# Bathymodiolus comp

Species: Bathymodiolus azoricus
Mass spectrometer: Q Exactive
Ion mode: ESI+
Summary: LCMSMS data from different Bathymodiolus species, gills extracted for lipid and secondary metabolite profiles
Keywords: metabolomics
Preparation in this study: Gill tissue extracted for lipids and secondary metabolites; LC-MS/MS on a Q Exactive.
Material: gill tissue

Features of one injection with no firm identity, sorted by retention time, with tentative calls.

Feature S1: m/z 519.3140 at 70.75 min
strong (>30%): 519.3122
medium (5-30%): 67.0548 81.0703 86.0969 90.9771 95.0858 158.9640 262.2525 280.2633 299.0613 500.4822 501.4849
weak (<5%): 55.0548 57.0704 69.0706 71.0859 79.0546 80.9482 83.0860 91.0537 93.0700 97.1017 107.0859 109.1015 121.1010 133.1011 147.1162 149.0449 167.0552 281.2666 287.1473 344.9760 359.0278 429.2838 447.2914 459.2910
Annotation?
By mass alone: 149.0449 C5H9O5+, 133.1011 C10H13+, 121.1010 C9H13+, 109.1015 C8H13+, 107.0859 C8H11+, 97.1017 C7H13+, 95.0858 C7H11+, 93.0700 C7H9+, 86.0969 C5H12N+, 83.0860 C6H11+, 81.0703 C6H9+, 79.0546 C6H7+, 71.0859 C5H11+, 69.0706 C5H9+, 67.0548 C5H7+, 57.0704 C4H9+, 55.0548 C4H7+. Commonly read as 86.0969 (leucine or isoleucine immonium), though other structures fit.

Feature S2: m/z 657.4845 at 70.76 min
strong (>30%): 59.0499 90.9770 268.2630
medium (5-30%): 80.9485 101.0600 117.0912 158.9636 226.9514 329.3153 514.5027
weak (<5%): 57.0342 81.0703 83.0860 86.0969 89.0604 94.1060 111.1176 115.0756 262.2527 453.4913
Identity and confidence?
The ion is C39H70KO5+. Another ion of the same compound would help confirm this. Some main peaks are unassigned, so the spectrum may be mixed.

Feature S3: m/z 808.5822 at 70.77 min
strong (>30%): 86.0969 [C5H12N+] 146.9816 [C2H5NaO4P+] 625.5161
medium (5-30%): 184.0733 313.2734 [C19H37O3+] 603.5340 626.5192
weak (<5%): 57.0706 59.0499 69.0706 71.0737 71.0861 81.0705 83.0861 85.1016 90.9771 95.0859 [C7H11+] 97.1016 109.1013 493.2690 [C25H43NaO6P+] 604.5385 749.5076
Which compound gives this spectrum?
Best ion formula, uncertain: C44H84NNaO8P+. Class: Glycerophospholipids.

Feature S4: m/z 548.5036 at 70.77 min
strong (>30%): 107.0494 [C7H7O+] 149.0596 [C9H9O2+]
medium (5-30%): 57.0707 [C4H9+] 71.0862 [C5H11+] 163.1117 [C11H15O+] 167.0702 [C9H11O3+]
weak (<5%): 80.9484 85.1017 [C6H13+] 90.9771 108.0527 121.0651 150.0629 205.1222 219.1739
Annotation?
[M+NH4]+ of C35H62O3; probably Irganox 1076, CCCCCCCCCCCCCCCCCCOC(=O)CCc1cc(C(C)(C)C)c(O)c(C(C)(C)C)c1 or a near isomer. Class: Fatty Acyls.
Possible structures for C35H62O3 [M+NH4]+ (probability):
- Irganox 1076, CCCCCCCCCCCCCCCCCCOC(=O)CCc1cc(C(C)(C)C)c(O)c(C(C)(C)C)c1: 83%
- something else: 17%

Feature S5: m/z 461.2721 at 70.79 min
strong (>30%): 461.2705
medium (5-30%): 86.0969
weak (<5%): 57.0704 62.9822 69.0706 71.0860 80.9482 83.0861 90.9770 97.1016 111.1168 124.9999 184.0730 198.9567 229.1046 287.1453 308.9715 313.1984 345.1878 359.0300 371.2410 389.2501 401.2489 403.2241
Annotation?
By mass alone: 111.1168 C8H15+, 97.1016 C7H13+, 86.0969 C5H12N+, 83.0861 C6H11+, 69.0706 C5H9+, 57.0704 C4H9+.

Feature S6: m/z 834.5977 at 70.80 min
strong (>30%): 86.0969 [C5H12N+] 146.9816 [C2H5NaO4P+] 651.5319
medium (5-30%): 629.5500 652.5352
weak (<5%): 59.0499 69.0705 71.0735 71.0861 81.0703 83.0860 90.9768 95.0859 [C7H11+] 97.1015 109.1015 121.1013 184.0730 339.2896 [C21H39O3+] 493.2689 630.5556 775.5268
Annotation?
Ion C46H86NNaO8P+, likely [M+Na]+ of C46H86NO8P; structure open. Class: Glycerophospholipids.

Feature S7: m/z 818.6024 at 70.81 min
strong (>30%): 83.0860 [C6H11+] 86.0969 [C5H12N+] 97.1016 [C7H13+] 146.9817 [C2H5NaO4P+] 635.5366
medium (5-30%): 57.0342 [C3H5O+] 57.0707 [C4H9+] 69.0705 [C5H9+] 71.0862 [C5H11+] 81.0705 [C6H9+] 85.1017 [C6H13+] 95.0858 [C7H11+] 109.1016 [C8H13+] 111.1170 [C8H15+] 184.0728 [C10H11NNaO+] 613.5564 636.5418 759.5281 760.5291
weak (<5%): 59.0499 67.0550 [C5H7+] 71.0737 90.9771 93.0702 104.1070 121.1012 123.1168 125.1327 [C9H17+] 135.1169 226.9512 614.5546
Best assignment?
Likely the lipid PC O-38:4 (C46H86NO7P, [M+Na]+).

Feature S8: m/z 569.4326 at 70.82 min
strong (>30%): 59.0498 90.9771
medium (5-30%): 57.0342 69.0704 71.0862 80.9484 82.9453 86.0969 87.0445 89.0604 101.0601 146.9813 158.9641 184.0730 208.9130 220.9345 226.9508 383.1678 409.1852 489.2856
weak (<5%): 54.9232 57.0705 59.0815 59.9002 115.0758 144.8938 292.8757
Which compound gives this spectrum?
The ion is C35H62KO3+. Another ion of the same compound would help confirm this.

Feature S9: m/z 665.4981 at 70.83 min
strong (>30%): 148.0133 [C2H8NNaO3P+] 540.4754 [C34H63NNaO2+] 558.4854
medium (5-30%): 90.9771 130.0029 541.4799 559.4913
weak (<5%): 59.0498 [C3H7O+] 80.9483 158.9646 220.9336
Which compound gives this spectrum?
Ion C36H71N2NaO5P+, likely [M+Na]+ of C36H71N2O5P; structure open. Another ion of the same compound would help confirm this.

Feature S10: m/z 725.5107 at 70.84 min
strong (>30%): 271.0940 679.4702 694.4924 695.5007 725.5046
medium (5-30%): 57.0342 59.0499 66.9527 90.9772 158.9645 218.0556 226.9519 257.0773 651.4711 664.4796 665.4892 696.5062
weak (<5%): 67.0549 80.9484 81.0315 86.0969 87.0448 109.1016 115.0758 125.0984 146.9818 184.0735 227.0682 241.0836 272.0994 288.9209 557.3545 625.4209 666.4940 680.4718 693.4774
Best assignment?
Precursor loses CH2O to 695.5007, C2H6O to 679.4702. By mass alone: 59.0499 C3H7O+, 57.0342 C3H5O+.

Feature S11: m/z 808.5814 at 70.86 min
strong (>30%): 86.0969 [C5H12N+] 146.9816 [C2H5NaO4P+] 625.5156 [C39H70NaO4+]
medium (5-30%): 95.0861 [C7H11+] 184.0733 313.2734 [C19H37O3+] 603.5343 626.5197
weak (<5%): 57.0707 59.0499 69.0705 71.0735 71.0861 81.0704 83.0860 85.1016 90.9770 97.1016 109.1013 164.9925 226.9514 493.2709 604.5336 749.5019
What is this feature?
Ion C44H84NNaO8P+, likely [M+Na]+ of C44H84NO8P; structure open. Class: Glycerophospholipids.

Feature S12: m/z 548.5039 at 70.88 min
strong (>30%): 107.0494 [C7H7O+] 149.0597 [C9H9O2+]
medium (5-30%): 57.0707 [C4H9+] 71.0862 [C5H11+] 90.9771 163.1115 [C11H15O+] 167.0703 [C9H11O3+]
weak (<5%): 80.9483 85.1016 [C6H13+] 108.0531 150.0628 205.1215 219.1736 226.9510
What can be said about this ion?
[M+NH4]+ of C35H62O3; probably Irganox 1076, CCCCCCCCCCCCCCCCCCOC(=O)CCc1cc(C(C)(C)C)c(O)c(C(C)(C)C)c1 or a near isomer. Class: Fatty Acyls.
Possible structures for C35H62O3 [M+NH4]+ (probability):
- Irganox 1076, CCCCCCCCCCCCCCCCCCOC(=O)CCc1cc(C(C)(C)C)c(O)c(C(C)(C)C)c1: 83%
- something else: 17%

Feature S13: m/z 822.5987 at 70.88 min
strong (>30%): 86.0969 [C5H12N+] 146.9816 [C2H5NaO4P+] 184.0733 639.5319
medium (5-30%): 59.0500 [C3H7O+] 71.0735 81.0705 [C6H9+] 83.0859 [C6H11+] 90.9772 97.1017 [C7H13+] 288.9220 327.2902 [C20H39O3+] 617.5504 640.5342 687.4792
weak (<5%): 69.0706 [C5H9+] 71.0861 [C5H11+] 95.0859 104.1074 109.1017 158.9644 226.9516 493.2678
What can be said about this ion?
Ion C45H86NNaO8P+, likely [M+Na]+ of C45H86NO8P; structure open. Class: Glycerophospholipids. This scan alone may not settle the call.

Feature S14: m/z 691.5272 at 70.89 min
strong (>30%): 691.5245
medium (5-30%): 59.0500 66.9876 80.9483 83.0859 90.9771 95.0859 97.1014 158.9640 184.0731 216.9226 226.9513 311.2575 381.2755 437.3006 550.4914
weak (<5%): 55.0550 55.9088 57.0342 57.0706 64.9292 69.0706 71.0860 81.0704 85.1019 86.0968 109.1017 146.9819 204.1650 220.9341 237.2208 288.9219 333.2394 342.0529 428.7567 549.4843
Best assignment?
By mass alone: 109.1017 C8H13+, 97.1014 C7H13+, 95.0859 C7H11+, 86.0968 C5H12N+, 85.1019 C6H13+, 83.0859 C6H11+, 81.0704 C6H9+, 71.0860 C5H11+, 69.0706 C5H9+, 59.0500 C3H7O+, 57.0706 C4H9+, 57.0342 C3H5O+, 55.0550 C4H7+.

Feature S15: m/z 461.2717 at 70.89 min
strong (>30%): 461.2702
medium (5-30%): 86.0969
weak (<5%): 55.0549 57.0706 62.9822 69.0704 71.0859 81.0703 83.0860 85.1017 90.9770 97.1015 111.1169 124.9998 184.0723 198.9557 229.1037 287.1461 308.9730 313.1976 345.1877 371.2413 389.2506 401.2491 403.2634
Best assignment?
By mass alone: 97.1015 C7H13+, 86.0969 C5H12N+, 83.0860 C6H11+, 71.0859 C5H11+, 69.0704 C5H9+, 57.0706 C4H9+.
